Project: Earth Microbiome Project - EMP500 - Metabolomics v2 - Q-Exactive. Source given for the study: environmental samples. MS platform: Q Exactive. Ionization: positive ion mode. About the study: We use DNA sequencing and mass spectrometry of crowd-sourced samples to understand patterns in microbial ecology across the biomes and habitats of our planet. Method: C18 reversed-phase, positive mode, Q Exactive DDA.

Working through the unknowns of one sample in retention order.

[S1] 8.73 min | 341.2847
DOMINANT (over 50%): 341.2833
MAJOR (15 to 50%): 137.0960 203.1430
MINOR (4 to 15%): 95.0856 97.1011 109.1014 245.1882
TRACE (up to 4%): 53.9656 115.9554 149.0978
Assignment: Ion formula probably C24H37O+.
Candidates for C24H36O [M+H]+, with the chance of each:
- 6% CC(=O)C1=CCC2(C)C3CCC4C(C)(C)CCCC4(C)C3=CCC12C (in silico)
- 5% CC1=CC2C3C(C)(C)C3(C)C(C)C(C)C2(C)C2C=C(C)C(=O)C2(C)C1
- 3% CC1(C)CCCC2(C)C3CCC4(C)C5COCC5=CCC4C3=CCC12 (in silico)
- 86% not listed
Peak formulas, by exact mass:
- 95.0856 C7H11+
- 97.1011 C7H13+
- 109.1014 C8H13+
- 137.0960 C9H13O+
- 203.1430 C14H19O+
- 341.2833 precursor

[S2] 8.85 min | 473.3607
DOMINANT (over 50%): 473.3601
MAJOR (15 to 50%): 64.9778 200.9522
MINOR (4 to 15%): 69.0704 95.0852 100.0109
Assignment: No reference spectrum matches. No confident formula. Small ions: 95.0852 C7H11+, 69.0704 C5H9+.

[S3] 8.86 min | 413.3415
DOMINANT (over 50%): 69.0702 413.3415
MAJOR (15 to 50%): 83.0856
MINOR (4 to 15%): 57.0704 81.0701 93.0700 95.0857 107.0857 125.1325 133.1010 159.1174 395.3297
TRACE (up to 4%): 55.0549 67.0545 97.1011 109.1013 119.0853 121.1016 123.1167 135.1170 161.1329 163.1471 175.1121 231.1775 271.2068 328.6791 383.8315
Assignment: Ion C28H45O2+, likely [M+H]+ of C28H44O2; structure open.
Candidates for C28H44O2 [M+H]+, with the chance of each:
- 7% 1alpha-hydroxyvitamin D2, C=C1C(=CC=C2CCCC3(C)C2CCC3C(C)C=CC(C)C(C)C)CC(O)CC1O
- 5% 5,6-Epoxyergosterol, CC(C)C(C)C=CC(C)C1CCC2C3=CC4OC45CC(O)CCC5(C)C3CCC21C
- 88% not listed
Peak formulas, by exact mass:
- 57.0704 C4H9+
- 67.0545 C5H7+
- 69.0702 C5H9+
- 81.0701 C6H9+
- 83.0856 C6H11+
- 93.0700 C7H9+
- 95.0857 C7H11+
- 107.0857 C8H11+
- 109.1013 C8H13+
- 119.0853 C9H11+
- 123.1167 C9H15+
- 125.1325 C9H17+
- 133.1010 C10H13+
- 159.1174 C12H15+
- 175.1121 C12H15O+
- 413.3415 precursor

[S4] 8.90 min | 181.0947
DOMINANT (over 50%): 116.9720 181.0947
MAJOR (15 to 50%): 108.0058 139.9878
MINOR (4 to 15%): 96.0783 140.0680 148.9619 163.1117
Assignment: Ion formula probably C7H14N2NaO2+.

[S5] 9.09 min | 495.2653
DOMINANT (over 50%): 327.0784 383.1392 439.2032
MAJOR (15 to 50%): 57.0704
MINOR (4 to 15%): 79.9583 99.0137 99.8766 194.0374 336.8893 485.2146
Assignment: Ion C30H40O4P+, likely [M+H]+ of C30H39O4P; structure open.
Candidates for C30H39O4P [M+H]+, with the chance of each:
- 23% tris(4-tert-butylphenyl) phosphate, CC(C)(C)c1ccc(OP(=O)(Oc2ccc(C(C)(C)C)cc2)Oc2ccc(C(C)(C)C)cc2)cc1
- 8% Tris(tert-butylphenyl) phosphate, CC(C)(C)c1ccccc1OP(=O)(Oc1ccccc1C(C)(C)C)Oc1ccccc1C(C)(C)C
- 69% not listed
Peak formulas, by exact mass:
- 57.0704 C4H9+
- 327.0784 C18H16O4P+
- 439.2032 C26H32O4P+

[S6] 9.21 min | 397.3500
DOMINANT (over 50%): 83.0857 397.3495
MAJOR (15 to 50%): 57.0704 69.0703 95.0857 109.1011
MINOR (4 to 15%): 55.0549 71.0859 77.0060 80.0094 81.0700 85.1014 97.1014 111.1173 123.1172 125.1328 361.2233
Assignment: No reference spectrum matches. Candidate ion formulas, none certain: C25H49OS+ 0.54. If C25H49OS+: fragment formulas: 125.1328 C9H17+, 123.1172 C9H15+, 111.1173 C8H15+, 109.1011 C8H13+, 97.1014 C7H13+, 95.0857 C7H11+, 85.1014 C6H13+, 83.0857 C6H11+, 81.0700 C6H9+, 77.0060 C2H5OS+, 71.0859 C5H11+, 69.0703 C5H9+, 57.0704 C4H9+, 55.0549 C4H7+.

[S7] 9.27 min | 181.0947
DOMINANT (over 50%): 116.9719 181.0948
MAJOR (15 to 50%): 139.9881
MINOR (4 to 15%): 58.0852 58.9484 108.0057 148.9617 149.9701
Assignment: Ion formula probably C7H14N2NaO2+. Some main peaks are unassigned, so the spectrum may be mixed.

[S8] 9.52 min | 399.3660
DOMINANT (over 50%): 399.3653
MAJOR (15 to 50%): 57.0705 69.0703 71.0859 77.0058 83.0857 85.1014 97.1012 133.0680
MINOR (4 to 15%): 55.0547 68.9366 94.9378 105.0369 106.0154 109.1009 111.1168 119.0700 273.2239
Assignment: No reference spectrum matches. No confident formula. Small ions: 119.0700 C5H11O3+, 111.1168 C8H15+, 109.1009 C8H13+, 97.1012 C7H13+, 85.1014 C6H13+, 83.0857 C6H11+, 71.0859 C5H11+, 69.0703 C5H9+, 55.0547 C4H7+.
